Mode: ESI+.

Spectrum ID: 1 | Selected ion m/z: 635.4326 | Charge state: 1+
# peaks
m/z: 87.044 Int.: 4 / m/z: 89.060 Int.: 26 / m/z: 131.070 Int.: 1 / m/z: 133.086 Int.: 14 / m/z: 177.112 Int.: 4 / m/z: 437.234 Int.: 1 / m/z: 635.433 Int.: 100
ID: Ion C31H64NaO11+, likely [M+Na]+ of C31H64O11; structure open. Another ion of the same compound would help confirm this. (p = 0.80). It comes off at 165 s.
Peak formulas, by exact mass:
87.044 C4H7O2+
89.060 C4H9O2+
635.433 C31H64NaO11+ precursor

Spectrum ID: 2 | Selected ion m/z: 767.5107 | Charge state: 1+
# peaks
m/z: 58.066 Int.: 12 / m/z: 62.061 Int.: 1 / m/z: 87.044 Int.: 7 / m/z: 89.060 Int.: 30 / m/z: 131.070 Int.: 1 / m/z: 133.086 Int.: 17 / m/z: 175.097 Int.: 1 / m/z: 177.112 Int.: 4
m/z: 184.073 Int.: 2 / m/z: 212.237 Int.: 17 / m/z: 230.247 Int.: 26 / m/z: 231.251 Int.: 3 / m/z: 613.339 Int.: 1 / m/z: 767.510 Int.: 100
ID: Ion formula probably C37H76NaO14+. Another ion of the same compound would help confirm this. It comes off at 173 s.

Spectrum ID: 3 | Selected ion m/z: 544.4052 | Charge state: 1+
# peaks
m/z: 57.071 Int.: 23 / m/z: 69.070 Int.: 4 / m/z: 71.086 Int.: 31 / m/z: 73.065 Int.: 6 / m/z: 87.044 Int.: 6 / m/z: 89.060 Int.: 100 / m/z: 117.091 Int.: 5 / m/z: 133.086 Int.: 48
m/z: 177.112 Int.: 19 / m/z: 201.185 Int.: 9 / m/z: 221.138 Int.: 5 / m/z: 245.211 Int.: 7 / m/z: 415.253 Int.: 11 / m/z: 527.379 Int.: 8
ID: Tentatively CCCCCCCCOCCOCCOCCOCCOCCOCCOCCOCCOCCO (C26H54O10, [M+NH4]+). Class: Organooxygen compounds. (p = 0.57). It comes off at 164 s.
Peak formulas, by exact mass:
57.071 C4H9+
71.086 C5H11+
73.065 C4H9O+
87.044 C4H7O2+
89.060 C4H9O2+
117.091 C6H13O2+
201.185 C12H25O2+
221.138 C10H21O5+
245.211 C14H29O3+
415.253 C18H39O10+
527.379 C26H55O10+ (loss of NH3)
Structure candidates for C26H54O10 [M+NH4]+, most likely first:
57% CCCCCCCCOCCOCCOCCOCCOCCOCCOCCOCCOCCO
7% CCCCC(CC)COCCOCCOCCOCCOCCOCCOCCOCCOCCO
36% none of these

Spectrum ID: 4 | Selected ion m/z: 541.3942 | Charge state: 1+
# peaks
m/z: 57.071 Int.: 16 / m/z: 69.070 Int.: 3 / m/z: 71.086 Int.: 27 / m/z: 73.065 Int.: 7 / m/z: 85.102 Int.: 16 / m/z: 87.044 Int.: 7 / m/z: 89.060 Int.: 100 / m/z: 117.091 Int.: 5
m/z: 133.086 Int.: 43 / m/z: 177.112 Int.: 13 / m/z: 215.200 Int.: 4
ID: [M+H]+ of C27H56O10; a weak lead is CCCCCCCCCOCCOCCOCCOCCOCCOCCOCCOCCOCCO or something close to it. Class: Organooxygen compounds. (p = 0.52). It comes off at 167 s.
Peak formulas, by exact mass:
57.071 C4H9+
71.086 C5H11+
73.065 C4H9O+
85.102 C6H13+
87.044 C4H7O2+
89.060 C4H9O2+
117.091 C6H13O2+
Structure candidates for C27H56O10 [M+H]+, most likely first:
41% CCCCCCCCCOCCOCCOCCOCCOCCOCCOCCOCCOCCO
59% none of these

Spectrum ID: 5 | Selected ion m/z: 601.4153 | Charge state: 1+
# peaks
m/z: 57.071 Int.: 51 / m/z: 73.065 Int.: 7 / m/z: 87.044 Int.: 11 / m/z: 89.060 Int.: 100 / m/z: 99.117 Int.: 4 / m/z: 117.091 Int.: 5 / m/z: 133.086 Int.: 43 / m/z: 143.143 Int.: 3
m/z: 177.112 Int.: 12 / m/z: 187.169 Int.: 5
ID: Tentatively CCCCCCCOCCOCCOCCOCCOCCOCCOCCOCCOCCOCCOCCO (C29H60O12, [M+H]+). Class: Organooxygen compounds. (p = 0.54). It comes off at 160 s.
Peak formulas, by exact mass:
57.071 C4H9+
73.065 C4H9O+
87.044 C4H7O2+
89.060 C4H9O2+
117.091 C6H13O2+
187.169 C11H23O2+
Structure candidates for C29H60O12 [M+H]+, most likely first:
54% CCCCCCCOCCOCCOCCOCCOCCOCCOCCOCCOCCOCCOCCO
46% none of these

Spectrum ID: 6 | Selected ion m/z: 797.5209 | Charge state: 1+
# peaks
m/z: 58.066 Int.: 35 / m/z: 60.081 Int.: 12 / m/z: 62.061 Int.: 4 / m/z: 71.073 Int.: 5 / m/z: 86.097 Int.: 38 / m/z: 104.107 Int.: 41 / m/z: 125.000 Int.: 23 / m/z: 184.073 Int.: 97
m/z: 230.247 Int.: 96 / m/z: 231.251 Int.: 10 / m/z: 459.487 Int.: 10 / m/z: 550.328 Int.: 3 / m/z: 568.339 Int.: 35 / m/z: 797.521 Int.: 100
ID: Small ions: 104.107 C5H14NO+, 86.097 C5H12N+, 60.081 C3H10N+, 58.066 C3H8N+. Commonly read as 104.107 (choline), though other structures fit. It comes off at 169 s.

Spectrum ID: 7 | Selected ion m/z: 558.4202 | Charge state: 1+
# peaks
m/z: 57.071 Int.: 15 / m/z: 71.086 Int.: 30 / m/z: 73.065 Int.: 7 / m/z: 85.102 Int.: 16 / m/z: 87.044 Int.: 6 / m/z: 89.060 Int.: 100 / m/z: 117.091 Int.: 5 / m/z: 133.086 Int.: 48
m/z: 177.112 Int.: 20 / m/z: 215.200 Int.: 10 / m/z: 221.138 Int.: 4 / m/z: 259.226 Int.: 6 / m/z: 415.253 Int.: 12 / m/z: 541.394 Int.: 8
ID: Tentatively CCCCCCCCCOCCOCCOCCOCCOCCOCCOCCOCCOCCO (C27H56O10, [M+NH4]+). Class: Organooxygen compounds. (p = 0.53). It comes off at 167 s.
Peak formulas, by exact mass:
57.071 C4H9+
71.086 C5H11+
73.065 C4H9O+
85.102 C6H13+
87.044 C4H7O2+
89.060 C4H9O2+
117.091 C6H13O2+
215.200 C13H27O2+
221.138 C10H21O5+
259.226 C15H31O3+
415.253 C18H39O10+
541.394 C27H57O10+ (loss of NH3)
Structure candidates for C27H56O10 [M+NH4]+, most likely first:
53% CCCCCCCCCOCCOCCOCCOCCOCCOCCOCCOCCOCCO
47% none of these

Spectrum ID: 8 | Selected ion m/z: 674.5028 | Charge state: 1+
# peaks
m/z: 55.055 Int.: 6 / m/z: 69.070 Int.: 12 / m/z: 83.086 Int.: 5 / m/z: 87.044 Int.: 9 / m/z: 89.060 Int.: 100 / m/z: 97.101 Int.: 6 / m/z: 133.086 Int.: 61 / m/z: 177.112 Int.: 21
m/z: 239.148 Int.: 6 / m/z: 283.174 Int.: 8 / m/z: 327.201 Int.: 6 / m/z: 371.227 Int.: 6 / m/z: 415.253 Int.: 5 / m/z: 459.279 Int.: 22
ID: Ion formula probably C33H72NO12+. (p = 0.62). It comes off at 165 s.
Peak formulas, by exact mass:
55.055 C4H7+
69.070 C5H9+
83.086 C6H11+
87.044 C4H7O2+
89.060 C4H9O2+
97.101 C7H13+
239.148 C10H23O6+
283.174 C12H27O7+
327.201 C14H31O8+
371.227 C16H35O9+
415.253 C18H39O10+
459.279 C20H43O11+
Structure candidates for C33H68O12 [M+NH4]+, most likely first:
24% CCCCCCCCCCCOCCOCCOCCOCCOCCOCCOCCOCCOCCOCCOCCO
76% none of these

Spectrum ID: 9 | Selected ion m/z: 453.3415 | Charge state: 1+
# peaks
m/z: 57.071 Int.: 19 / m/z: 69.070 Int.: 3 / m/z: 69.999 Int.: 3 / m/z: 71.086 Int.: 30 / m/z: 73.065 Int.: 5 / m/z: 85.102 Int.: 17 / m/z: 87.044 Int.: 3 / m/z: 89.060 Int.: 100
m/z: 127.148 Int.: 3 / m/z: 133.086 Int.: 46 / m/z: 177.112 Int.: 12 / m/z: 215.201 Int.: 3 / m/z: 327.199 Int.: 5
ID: Tentatively CCCCCCCCCOCCOCCOCCOCCOCCOCCOCCO (C23H48O8, [M+H]+). Class: Organooxygen compounds. (p = 0.55). It comes off at 168 s.
Peak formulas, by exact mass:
57.071 C4H9+
71.086 C5H11+
73.065 C4H9O+
85.102 C6H13+
89.060 C4H9O2+
Structure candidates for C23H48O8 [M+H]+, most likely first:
55% CCCCCCCCCOCCOCCOCCOCCOCCOCCOCCO
3% CC(C)CCCCCCOCCOCCOCCOCCOCCOCCOCCO (in silico)
42% none of these

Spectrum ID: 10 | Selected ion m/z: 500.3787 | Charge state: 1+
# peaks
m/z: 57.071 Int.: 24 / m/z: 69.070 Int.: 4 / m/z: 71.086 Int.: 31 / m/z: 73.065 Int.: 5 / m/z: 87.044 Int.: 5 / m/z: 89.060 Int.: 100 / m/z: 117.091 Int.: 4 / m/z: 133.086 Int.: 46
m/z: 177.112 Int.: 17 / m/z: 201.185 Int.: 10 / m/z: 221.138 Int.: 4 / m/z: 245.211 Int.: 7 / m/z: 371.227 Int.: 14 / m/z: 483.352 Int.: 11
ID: Tentatively CCCCCCCCOCCOCCOCCOCCOCCOCCOCCOCCO (C24H50O9, [M+NH4]+). Class: Organooxygen compounds. (p = 0.65). It comes off at 164 s.
Peak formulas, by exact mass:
57.071 C4H9+
71.086 C5H11+
73.065 C4H9O+
87.044 C4H7O2+
89.060 C4H9O2+
201.185 C12H25O2+
221.138 C10H21O5+
245.211 C14H29O3+
371.227 C16H35O9+
483.352 C24H51O9+ (loss of NH3)
Structure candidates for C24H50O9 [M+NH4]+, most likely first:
65% CCCCCCCCOCCOCCOCCOCCOCCOCCOCCOCCO
35% none of these

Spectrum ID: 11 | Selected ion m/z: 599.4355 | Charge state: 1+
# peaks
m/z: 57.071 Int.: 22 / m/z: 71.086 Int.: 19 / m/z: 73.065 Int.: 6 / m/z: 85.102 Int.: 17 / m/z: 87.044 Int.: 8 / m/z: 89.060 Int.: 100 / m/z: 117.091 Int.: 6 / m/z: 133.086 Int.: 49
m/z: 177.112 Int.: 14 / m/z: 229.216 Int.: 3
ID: [M+H]+ of C30H62O11; a weak lead is CCCCCCCCCCOCCOCCOCCOCCOCCOCCOCCOCCOCCOCCO or something close to it. Class: Organooxygen compounds. (p = 0.61). It comes off at 170 s.
Peak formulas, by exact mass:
57.071 C4H9+
71.086 C5H11+
73.065 C4H9O+
85.102 C6H13+
87.044 C4H7O2+
89.060 C4H9O2+
117.091 C6H13O2+
Structure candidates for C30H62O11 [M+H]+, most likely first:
61% CCCCCCCCCCOCCOCCOCCOCCOCCOCCOCCOCCOCCOCCO
3% CCCCCCC(CCC)OCCOCCOCCOCCOCCOCCOCCOCCOCCOCCO
36% none of these

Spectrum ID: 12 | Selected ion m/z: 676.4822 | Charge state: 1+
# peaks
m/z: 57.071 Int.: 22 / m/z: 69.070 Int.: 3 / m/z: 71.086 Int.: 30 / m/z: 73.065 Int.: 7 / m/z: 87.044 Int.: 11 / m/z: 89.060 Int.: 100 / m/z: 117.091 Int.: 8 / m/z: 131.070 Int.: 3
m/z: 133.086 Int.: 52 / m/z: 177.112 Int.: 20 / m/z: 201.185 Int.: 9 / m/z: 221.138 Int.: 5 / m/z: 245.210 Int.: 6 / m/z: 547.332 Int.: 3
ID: Tentatively CCCCCCCCOCCOCCOCCOCCOCCOCCOCCOCCOCCOCCOCCOCCO (C32H66O13, [M+NH4]+). (p = 0.64). It comes off at 163 s.
Peak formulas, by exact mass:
57.071 C4H9+
71.086 C5H11+
73.065 C4H9O+
87.044 C4H7O2+
89.060 C4H9O2+
117.091 C6H13O2+
201.185 C12H25O2+
221.138 C10H21O5+
245.210 C14H29O3+
Structure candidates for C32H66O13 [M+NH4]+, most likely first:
64% CCCCCCCCOCCOCCOCCOCCOCCOCCOCCOCCOCCOCCOCCOCCO
36% none of these

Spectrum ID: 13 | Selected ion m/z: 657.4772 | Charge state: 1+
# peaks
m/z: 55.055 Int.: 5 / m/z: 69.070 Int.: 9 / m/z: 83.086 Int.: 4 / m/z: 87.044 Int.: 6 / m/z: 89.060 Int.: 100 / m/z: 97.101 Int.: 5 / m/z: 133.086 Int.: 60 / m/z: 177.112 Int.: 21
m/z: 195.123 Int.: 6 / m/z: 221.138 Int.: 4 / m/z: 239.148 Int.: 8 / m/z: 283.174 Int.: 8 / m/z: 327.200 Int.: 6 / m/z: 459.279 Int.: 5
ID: Ion formula probably C33H69O12+. (p = 0.53). It comes off at 165 s.
Peak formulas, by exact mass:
55.055 C4H7+
69.070 C5H9+
83.086 C6H11+
87.044 C4H7O2+
89.060 C4H9O2+
97.101 C7H13+
195.123 C8H19O5+
239.148 C10H23O6+
283.174 C12H27O7+
459.279 C20H43O11+

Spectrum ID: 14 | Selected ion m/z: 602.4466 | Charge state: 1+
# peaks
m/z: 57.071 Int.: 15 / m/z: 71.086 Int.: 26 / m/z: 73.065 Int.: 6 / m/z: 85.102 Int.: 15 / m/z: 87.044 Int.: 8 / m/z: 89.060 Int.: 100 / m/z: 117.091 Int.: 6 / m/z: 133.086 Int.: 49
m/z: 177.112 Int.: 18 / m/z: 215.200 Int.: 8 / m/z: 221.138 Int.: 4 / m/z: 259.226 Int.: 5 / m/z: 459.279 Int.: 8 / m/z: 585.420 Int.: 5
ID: Tentatively CCCCCCCCCOCCOCCOCCOCCOCCOCCOCCOCCOCCOCCO (C29H60O11, [M+NH4]+). Class: Organooxygen compounds. (p = 0.60). It comes off at 167 s.
Peak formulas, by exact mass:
57.071 C4H9+
71.086 C5H11+
73.065 C4H9O+
85.102 C6H13+
87.044 C4H7O2+
89.060 C4H9O2+
117.091 C6H13O2+
215.200 C13H27O2+
221.138 C10H21O5+
259.226 C15H31O3+
585.420 C29H61O11+ (loss of NH3)
Structure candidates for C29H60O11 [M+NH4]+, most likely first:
60% CCCCCCCCCOCCOCCOCCOCCOCCOCCOCCOCCOCCOCCO
40% none of these

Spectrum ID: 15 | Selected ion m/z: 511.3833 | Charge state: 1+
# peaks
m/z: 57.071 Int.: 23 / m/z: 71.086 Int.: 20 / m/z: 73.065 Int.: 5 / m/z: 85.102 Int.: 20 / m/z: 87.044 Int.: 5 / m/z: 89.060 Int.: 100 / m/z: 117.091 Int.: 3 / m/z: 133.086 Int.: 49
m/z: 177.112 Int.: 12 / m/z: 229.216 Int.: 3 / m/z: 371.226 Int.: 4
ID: [M+H]+ of C26H54O9; a weak lead is CCCCCCCCCCOCCOCCOCCOCCOCCOCCOCCOCCO or something close to it. Class: Organooxygen compounds. (p = 0.62). It comes off at 171 s.
Peak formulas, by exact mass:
57.071 C4H9+
71.086 C5H11+
73.065 C4H9O+
85.102 C6H13+
87.044 C4H7O2+
89.060 C4H9O2+
Structure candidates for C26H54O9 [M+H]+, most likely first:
62% CCCCCCCCCCOCCOCCOCCOCCOCCOCCOCCOCCO
38% none of these

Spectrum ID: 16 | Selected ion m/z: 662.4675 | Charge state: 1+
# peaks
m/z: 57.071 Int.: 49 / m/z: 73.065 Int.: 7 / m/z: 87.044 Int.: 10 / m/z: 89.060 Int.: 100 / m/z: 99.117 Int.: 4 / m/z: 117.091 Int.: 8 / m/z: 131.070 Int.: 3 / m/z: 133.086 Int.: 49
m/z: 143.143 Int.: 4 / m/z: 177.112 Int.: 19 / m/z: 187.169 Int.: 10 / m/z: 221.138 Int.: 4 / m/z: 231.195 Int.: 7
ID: Tentatively CCCCCCCOCCOCCOCCOCCOCCOCCOCCOCCOCCOCCOCCOCCO (C31H64O13, [M+NH4]+). Class: Organooxygen compounds. (p = 0.64). It comes off at 159 s.
Peak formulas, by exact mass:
57.071 C4H9+
73.065 C4H9O+
87.044 C4H7O2+
89.060 C4H9O2+
99.117 C7H15+
117.091 C6H13O2+
187.169 C11H23O2+
221.138 C10H21O5+
231.195 C13H27O3+
Structure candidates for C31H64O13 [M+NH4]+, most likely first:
64% CCCCCCCOCCOCCOCCOCCOCCOCCOCCOCCOCCOCCOCCOCCO
36% none of these

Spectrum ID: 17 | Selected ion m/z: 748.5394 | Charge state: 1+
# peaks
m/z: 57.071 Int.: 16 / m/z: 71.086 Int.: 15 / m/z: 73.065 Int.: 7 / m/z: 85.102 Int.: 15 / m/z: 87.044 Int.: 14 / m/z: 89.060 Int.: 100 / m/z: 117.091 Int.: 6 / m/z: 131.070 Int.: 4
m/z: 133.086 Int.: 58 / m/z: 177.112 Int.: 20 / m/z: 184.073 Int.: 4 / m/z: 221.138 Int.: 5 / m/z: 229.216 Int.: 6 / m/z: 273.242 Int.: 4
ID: [M+NH4]+ of C36H74O14; a weak lead is CCCCCCCCCCOCCOCCOCCOCCOCCOCCOCCOCCOCCOCCOCCOCCOCCO or something close to it. Class: Organooxygen compounds. (p = 0.60). It comes off at 170 s.
Peak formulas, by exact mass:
57.071 C4H9+
71.086 C5H11+
73.065 C4H9O+
85.102 C6H13+
87.044 C4H7O2+
89.060 C4H9O2+
117.091 C6H13O2+
131.070 C6H11O3+
221.138 C10H21O5+
229.216 C14H29O2+
273.242 C16H33O3+
Structure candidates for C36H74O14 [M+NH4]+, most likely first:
60% CCCCCCCCCCOCCOCCOCCOCCOCCOCCOCCOCCOCCOCCOCCOCCOCCO
40% none of these

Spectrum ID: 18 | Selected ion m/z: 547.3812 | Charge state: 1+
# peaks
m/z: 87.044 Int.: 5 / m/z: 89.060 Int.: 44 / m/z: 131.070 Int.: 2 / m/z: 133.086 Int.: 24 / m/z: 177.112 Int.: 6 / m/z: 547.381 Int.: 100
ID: Ion C27H56NaO9+, likely [M+Na]+ of C27H56O9; structure open. Another ion of the same compound would help confirm this. (p = 0.82). It comes off at 174 s.
Peak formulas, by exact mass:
87.044 C4H7O2+
89.060 C4H9O2+
547.381 C27H56NaO9+ precursor

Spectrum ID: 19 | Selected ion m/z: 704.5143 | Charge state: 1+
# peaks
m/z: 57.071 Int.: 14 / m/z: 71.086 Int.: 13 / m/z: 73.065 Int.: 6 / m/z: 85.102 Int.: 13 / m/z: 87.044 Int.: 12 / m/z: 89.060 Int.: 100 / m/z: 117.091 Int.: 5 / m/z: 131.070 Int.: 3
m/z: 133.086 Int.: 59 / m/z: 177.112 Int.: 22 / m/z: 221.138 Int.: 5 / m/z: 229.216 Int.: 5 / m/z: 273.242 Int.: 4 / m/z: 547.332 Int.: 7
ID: [M+NH4]+ of C34H70O13; a weak lead is CCCCCCCCCCOCCOCCOCCOCCOCCOCCOCCOCCOCCOCCOCCOCCO or something close to it. Class: Organooxygen compounds. (p = 0.53). It comes off at 169 s.
Peak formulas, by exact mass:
57.071 C4H9+
71.086 C5H11+
73.065 C4H9O+
85.102 C6H13+
87.044 C4H7O2+
89.060 C4H9O2+
117.091 C6H13O2+
221.138 C10H21O5+
229.216 C14H29O2+
547.332 C24H51O13+
Structure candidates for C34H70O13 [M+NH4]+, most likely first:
53% CCCCCCCCCCOCCOCCOCCOCCOCCOCCOCCOCCOCCOCCOCCOCCO
47% none of these

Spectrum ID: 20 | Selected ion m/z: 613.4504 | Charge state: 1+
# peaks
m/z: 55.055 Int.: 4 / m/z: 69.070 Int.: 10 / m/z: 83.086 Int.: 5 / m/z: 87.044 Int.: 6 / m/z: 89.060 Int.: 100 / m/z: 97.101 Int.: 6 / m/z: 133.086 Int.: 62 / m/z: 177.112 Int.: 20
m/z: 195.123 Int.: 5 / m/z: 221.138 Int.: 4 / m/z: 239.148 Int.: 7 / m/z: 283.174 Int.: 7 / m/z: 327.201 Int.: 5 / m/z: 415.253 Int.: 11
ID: Ion C31H65O11+, likely [M+H]+ of C31H64O11; structure open. (p = 0.85). It comes off at 165 s.
Peak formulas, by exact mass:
55.055 C4H7+
69.070 C5H9+
83.086 C6H11+
87.044 C4H7O2+
89.060 C4H9O2+
97.101 C7H13+
195.123 C8H19O5+
239.148 C10H23O6+
283.174 C12H27O7+
327.201 C14H31O8+
415.253 C18H39O10+

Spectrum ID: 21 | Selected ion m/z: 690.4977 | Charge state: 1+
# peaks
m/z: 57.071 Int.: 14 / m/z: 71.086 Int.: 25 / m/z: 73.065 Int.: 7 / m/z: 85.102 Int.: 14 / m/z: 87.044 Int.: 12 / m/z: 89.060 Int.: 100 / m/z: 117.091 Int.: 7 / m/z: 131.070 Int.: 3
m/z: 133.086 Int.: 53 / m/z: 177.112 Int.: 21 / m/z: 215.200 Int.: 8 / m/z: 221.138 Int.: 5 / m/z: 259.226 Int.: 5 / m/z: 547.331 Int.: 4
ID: Tentatively CCCCCCCCCOCCOCCOCCOCCOCCOCCOCCOCCOCCOCCOCCOCCO (C33H68O13, [M+NH4]+). Class: Organooxygen compounds. (p = 0.53). It comes off at 167 s.
Peak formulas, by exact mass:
57.071 C4H9+
71.086 C5H11+
73.065 C4H9O+
85.102 C6H13+
87.044 C4H7O2+
89.060 C4H9O2+
117.091 C6H13O2+
215.200 C13H27O2+
221.138 C10H21O5+
259.226 C15H31O3+
Structure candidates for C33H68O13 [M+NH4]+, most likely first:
53% CCCCCCCCCOCCOCCOCCOCCOCCOCCOCCOCCOCCOCCOCCOCCO
47% none of these

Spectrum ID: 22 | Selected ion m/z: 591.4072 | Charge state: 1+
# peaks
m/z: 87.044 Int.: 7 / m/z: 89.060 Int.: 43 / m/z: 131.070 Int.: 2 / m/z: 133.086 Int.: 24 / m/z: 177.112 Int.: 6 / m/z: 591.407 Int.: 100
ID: Ion C29H60NaO10+, likely [M+Na]+ of C29H60O10; structure open. Another ion of the same compound would help confirm this. (p = 0.73). It comes off at 165 s.
Peak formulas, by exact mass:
87.044 C4H7O2+
89.060 C4H9O2+
591.407 C29H60NaO10+ precursor

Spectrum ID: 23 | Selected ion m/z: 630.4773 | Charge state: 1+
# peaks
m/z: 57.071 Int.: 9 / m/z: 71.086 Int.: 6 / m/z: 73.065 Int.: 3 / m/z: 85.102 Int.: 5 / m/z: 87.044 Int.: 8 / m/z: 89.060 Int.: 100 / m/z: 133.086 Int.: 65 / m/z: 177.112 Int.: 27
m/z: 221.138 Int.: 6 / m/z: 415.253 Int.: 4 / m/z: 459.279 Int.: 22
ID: [M+NH4]+ of C31H64O11; a weak lead is CCCCCCCCCCCOCCOCCOCCOCCOCCOCCOCCOCCOCCOCCO or something close to it. (p = 0.59). It comes off at 174 s.
Peak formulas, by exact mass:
57.071 C4H9+
71.086 C5H11+
85.102 C6H13+
87.044 C4H7O2+
89.060 C4H9O2+
221.138 C10H21O5+
459.279 C20H43O11+
Structure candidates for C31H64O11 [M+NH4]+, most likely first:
59% CCCCCCCCCCCOCCOCCOCCOCCOCCOCCOCCOCCOCCOCCO
41% none of these

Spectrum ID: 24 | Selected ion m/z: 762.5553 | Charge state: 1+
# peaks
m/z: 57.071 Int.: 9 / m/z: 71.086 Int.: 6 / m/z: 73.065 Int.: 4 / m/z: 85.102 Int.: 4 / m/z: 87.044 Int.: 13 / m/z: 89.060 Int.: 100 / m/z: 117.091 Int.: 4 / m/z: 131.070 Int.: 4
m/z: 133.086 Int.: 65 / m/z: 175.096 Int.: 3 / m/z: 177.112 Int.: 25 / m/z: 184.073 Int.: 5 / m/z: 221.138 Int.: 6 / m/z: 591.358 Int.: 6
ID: Ion formula probably C37H80NO14+. Class: Organooxygen compounds. (p = 0.62). It comes off at 174 s.
Peak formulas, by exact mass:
57.071 C4H9+
71.086 C5H11+
73.065 C4H9O+
85.102 C6H13+
87.044 C4H7O2+
89.060 C4H9O2+
131.070 C6H11O3+
221.138 C10H21O5+
591.358 C26H55O14+
Structure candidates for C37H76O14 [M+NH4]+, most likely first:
49% CCCCCCCCCCCOCCOCCOCCOCCOCCOCCOCCOCCOCCOCCOCCOCCOCCO
51% none of these

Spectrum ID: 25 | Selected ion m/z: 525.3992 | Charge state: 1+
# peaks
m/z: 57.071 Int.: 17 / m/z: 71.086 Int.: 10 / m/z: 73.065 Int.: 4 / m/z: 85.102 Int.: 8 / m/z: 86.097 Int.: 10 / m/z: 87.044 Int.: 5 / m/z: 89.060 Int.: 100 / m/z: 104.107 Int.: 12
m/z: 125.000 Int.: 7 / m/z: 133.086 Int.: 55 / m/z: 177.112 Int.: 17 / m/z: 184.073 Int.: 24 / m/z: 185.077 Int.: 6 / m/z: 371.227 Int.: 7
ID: Ion C27H57O9+, likely [M+H]+ of C27H56O9; structure open. Class: Organooxygen compounds. (p = 0.78). It comes off at 175 s.
Peak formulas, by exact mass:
57.071 C4H9+
71.086 C5H11+
73.065 C4H9O+
85.102 C6H13+
87.044 C4H7O2+
89.060 C4H9O2+
184.073 C9H12O4+•
371.227 C16H35O9+
Structure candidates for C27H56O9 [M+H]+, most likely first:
44% CCCCCCCCCCCOCCOCCOCCOCCOCCOCCOCCOCCO
56% none of these

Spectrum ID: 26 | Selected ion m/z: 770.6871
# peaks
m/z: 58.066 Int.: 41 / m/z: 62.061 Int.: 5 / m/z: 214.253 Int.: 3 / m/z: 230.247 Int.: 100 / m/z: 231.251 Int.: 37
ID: Ion C46H92NO7+, likely [M]+ of C46H92NO7; structure open. (p = 0.70). It comes off at 172 s.
Peak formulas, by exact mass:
58.066 C3H8N+
62.061 C2H8NO+
230.247 C14H32NO+

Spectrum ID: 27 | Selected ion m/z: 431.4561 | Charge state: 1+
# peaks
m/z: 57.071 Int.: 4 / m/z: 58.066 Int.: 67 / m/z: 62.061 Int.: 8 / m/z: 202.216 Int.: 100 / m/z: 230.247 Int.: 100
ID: Small ions: 62.061 C2H8NO+, 58.066 C3H8N+. It comes off at 161 s.

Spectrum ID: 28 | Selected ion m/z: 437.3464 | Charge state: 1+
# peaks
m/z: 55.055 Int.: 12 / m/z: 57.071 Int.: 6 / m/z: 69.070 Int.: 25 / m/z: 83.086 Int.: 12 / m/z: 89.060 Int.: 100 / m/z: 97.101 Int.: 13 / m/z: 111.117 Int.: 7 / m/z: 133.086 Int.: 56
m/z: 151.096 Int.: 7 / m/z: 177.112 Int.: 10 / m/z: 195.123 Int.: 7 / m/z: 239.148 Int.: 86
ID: [M+H]+ of C23H48O7; a weak lead is CCCCCCCCCCCOCCOCCOCCOCCOCCOCCO or something close to it. (p = 0.52). It comes off at 165 s.
Peak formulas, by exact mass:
55.055 C4H7+
57.071 C4H9+
69.070 C5H9+
83.086 C6H11+
89.060 C4H9O2+
97.101 C7H13+
111.117 C8H15+
151.096 C6H15O4+
195.123 C8H19O5+
239.148 C10H23O6+
Structure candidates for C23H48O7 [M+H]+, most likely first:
7% OCCCCCCCCCCCCCOCCOCCOCCOCCOCCO (in silico)
5% CCCCCCCCCCCC(O)COCCOCCOCCOCCOCCO (in silico)
4% CCCCCCCCCCCOCCOCCOCCOCCOCCOCCO
84% none of these

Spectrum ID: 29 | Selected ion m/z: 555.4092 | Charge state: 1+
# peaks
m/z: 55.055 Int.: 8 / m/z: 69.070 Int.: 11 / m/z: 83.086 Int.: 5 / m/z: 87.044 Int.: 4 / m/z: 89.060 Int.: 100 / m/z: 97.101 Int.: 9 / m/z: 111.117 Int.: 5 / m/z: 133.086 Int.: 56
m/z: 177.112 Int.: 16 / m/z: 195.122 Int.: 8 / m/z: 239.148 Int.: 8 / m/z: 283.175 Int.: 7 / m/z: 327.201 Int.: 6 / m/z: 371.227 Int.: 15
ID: Ion C28H59O10+, likely [M+H]+ of C28H58O10; structure open. (p = 0.73). It comes off at 162 s.
Peak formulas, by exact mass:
55.055 C4H7+
69.070 C5H9+
83.086 C6H11+
87.044 C4H7O2+
89.060 C4H9O2+
97.101 C7H13+
111.117 C8H15+
195.122 C8H19O5+
239.148 C10H23O6+
283.175 C12H27O7+
327.201 C14H31O8+
371.227 C16H35O9+
Structure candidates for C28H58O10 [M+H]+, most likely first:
12% OCCCCCCCCCCCCOCCOCCOCCOCCOCCOCCOCCOCCO (in silico)
12% CCCCCCCCCCC(O)COCCOCCOCCOCCOCCOCCOCCOCCO
76% none of these

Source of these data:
Sample origin: Mus musculus
Acquired on: q-exactive plus
Health: healthy control
Material: left ventricle, inner wall
Treatment: uninfected control
Data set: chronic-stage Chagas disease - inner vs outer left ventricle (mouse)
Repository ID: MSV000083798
